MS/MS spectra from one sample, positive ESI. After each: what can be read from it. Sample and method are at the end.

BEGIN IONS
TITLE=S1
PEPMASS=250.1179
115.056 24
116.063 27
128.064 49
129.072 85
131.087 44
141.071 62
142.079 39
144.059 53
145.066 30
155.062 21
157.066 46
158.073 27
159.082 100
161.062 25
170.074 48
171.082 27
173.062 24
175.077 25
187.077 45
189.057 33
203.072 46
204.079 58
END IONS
Best ion formula, uncertain: C14H17O4+. What was isolated is the M+1 isotope of that ion. Observed at 3.1 min.

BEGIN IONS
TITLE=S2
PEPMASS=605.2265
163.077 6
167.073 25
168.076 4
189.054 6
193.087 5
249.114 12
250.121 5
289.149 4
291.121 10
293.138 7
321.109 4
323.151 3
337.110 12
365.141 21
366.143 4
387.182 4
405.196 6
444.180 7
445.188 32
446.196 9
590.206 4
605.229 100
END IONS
Ion C28H38NaO13+, likely [M+Na]+ of C28H38O13; structure open. This scan alone may not settle the call. Observed at 3.2 min.
Peak assignments: 163.077: C10H11O2+; 193.087: C11H13O3+; 249.114: C14H17O4+; 321.109: C18H18NaO4+; 337.110: C11H22NaO10+; 605.229: precursor

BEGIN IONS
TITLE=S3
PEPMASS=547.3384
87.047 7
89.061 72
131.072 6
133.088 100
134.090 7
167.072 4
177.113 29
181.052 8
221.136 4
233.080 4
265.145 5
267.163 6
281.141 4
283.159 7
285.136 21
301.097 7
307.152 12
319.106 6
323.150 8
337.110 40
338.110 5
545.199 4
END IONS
[M+H]+ of C24H50O13; best candidate, uncertain: dodecaethylene glycol, OCCOCCOCCOCCOCCOCCOCCOCCOCCOCCOCCOCCO. This scan alone may not settle the call. Observed at 3.3 min.
Peak assignments: 89.061: C4H9O2+; 131.072: C6H11O3+; 133.088: C6H13O3+; 177.113: C8H17O4+; 181.052: C9H9O4+; 233.080: C13H13O4+; 265.145: C15H21O4+; 267.163: C15H23O4+; 285.136: C14H21O6+
Ranked candidates for C24H50O13 [M+H]+: dodecaethylene glycol, OCCOCCOCCOCCOCCOCCOCCOCCOCCOCCOCCOCCO (0.68); none of these (0.32)

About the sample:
Species: Homo sapiens
MS platform: maXis
Study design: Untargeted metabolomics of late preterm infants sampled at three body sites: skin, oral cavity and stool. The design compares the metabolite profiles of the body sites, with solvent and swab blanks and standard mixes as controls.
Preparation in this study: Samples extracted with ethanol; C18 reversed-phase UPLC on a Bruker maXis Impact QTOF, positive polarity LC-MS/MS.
Method: C18 RP-UPLC maXis Impact positive mode
Clinical group: healthy late preterm infant
Material: feces
Keywords: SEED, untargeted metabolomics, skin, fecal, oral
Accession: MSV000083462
